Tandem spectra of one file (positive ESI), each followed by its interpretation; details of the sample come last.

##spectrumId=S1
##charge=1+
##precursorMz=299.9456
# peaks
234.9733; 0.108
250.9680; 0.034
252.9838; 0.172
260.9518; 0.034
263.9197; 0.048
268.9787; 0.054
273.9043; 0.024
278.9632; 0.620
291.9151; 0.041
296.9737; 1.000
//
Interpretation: Reads as inorganic or metal-containing ion. Retention 0.6 min.

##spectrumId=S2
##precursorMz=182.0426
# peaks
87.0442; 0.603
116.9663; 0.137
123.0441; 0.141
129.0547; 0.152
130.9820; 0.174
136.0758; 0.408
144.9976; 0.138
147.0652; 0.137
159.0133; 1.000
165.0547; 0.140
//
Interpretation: Ion formula C6H9NNaO4+; adduct and structure open. Another ion of the same compound would help confirm this. Some main peaks are unassigned, so the spectrum may be mixed. Retention 0.9 min.

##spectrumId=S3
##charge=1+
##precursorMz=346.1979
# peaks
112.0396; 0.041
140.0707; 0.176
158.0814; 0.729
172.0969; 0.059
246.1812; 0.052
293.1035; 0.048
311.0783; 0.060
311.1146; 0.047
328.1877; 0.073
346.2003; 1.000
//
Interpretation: Losses from the precursor: H2O to 328.1877. Candidate ion formulas, none certain: C15H28N3O6+, score 0.82. Top candidate: [M+H]+ of C15H27N3O6. Under C15H28N3O6+: fragments: 328.1877 C15H26N3O5+, 246.1812 C11H24N3O3+, 172.0969 C8H14NO3+, 158.0814 C7H12NO3+, 140.0707 C7H10NO2+, 112.0396 C5H6NO2+. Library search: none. Retention 1.0 min.

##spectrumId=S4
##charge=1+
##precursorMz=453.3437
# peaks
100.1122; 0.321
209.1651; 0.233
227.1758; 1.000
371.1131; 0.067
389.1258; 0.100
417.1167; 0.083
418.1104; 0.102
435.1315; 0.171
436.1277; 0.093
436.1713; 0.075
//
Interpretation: Tentative composition C24H45N4O4+. Retention 3.0 min.
Assigned peaks: 100.1122 C6H14N+; 209.1651 C12H21N2O+; 227.1758 C12H23N2O2+

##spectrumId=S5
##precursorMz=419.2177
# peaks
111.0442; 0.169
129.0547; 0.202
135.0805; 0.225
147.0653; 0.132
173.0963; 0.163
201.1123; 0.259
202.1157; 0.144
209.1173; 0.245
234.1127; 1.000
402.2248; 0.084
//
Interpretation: C22H31N2O6+; most likely C22H27NO6 as [M+NH4]+. No structure assigned. Likely class: Benzene and substituted derivatives. Retention 7.5 min.
Assigned peaks: 111.0442 C6H7O2+; 129.0547 C6H9O3+; 135.0805 C9H11O+; 147.0653 C6H11O4+; 173.0963 C12H13O+; 201.1123 C10H17O4+; 209.1173 C12H17O3+; 234.1127 C13H16NO3+
Ranked candidates for C22H27NO6 [M+NH4]+: CC(C)(c1ccc(OCC(O)CO)cc1)c1ccc(OCC2CNC(=O)O2)cc1 (in silico), p=0.16; not listed, p=0.84

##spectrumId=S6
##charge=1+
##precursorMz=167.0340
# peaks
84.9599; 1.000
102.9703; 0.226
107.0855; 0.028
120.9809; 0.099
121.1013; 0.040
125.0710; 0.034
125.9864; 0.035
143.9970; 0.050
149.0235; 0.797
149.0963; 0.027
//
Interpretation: C8H7O4+; most likely C8H6O4 as [M+H]+. No structure assigned. Some main peaks are unassigned, so the spectrum may be mixed. Retention 7.9 min.

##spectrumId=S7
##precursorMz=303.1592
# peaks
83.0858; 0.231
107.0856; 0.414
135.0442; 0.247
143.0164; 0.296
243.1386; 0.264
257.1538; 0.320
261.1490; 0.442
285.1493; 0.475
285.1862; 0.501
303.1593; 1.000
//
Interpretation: Ion formula C18H23O4+; adduct and structure open. Retention 9.1 min.
Assigned peaks: 83.0858 C6H11+; 107.0856 C8H11+; 135.0442 C8H7O2+; 243.1386 C16H19O2+ (loss of C2H4O2); 257.1538 C17H21O2+ (loss of CH2O2); 261.1490 C16H21O3+ (loss of C2H2O); 285.1493 C18H21O3+ (loss of H2O); 303.1593 C18H23O4+ (precursor)

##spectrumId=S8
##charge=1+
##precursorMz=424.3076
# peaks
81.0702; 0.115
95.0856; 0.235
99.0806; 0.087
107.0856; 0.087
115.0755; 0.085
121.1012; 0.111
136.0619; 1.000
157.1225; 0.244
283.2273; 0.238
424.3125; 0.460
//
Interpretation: Small ions: 157.1225 C9H17O2+, 136.0619 C5H6N5+, 121.1012 C9H13+, 115.0755 C6H11O2+, 107.0856 C8H11+, 99.0806 C6H11O+, 95.0856 C7H11+, 81.0702 C6H9+. Possible markers: 136.0619 (protonated adenine). No formula scored well. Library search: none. Retention 9.3 min.

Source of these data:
Source given for the study: environmental samples
Instrument: Q Exactive
Study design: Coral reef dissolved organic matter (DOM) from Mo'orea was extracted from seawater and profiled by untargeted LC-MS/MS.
Method: Q Exactive LC-MS/MS, PPL extract
Material: seawater DOM (PPL extract)
Setting: coral reef, Mo'orea
Project: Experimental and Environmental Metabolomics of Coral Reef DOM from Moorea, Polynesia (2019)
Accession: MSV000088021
